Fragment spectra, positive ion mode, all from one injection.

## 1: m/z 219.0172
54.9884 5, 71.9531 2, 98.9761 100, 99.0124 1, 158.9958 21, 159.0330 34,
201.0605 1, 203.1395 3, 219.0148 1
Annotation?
Likely metal adduct ion. It comes off at 0.1 min.

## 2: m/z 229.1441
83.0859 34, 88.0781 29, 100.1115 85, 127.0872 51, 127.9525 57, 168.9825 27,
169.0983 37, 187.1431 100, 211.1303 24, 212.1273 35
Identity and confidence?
Best ion formula, uncertain: C12H21O4+. The call may need more than this one scan. It comes off at 0.2 min.

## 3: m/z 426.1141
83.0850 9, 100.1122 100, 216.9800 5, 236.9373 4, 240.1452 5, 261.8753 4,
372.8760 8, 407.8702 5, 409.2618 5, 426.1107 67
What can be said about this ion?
Low-mass fragments fit 100.1122 C6H14N+, 83.0850 C6H11+. No formula scored well. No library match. It comes off at 0.1 min.

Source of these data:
Organism: Homo sapiens
Study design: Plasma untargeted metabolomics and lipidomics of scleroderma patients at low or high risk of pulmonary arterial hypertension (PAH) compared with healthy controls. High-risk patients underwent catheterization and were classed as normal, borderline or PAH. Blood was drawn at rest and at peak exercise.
Sample: method: reversed-phase LC-MS, positive mode, QTOF; clinical group: scleroderma, low risk of PAH; treatment: rest; material: plasma
Study: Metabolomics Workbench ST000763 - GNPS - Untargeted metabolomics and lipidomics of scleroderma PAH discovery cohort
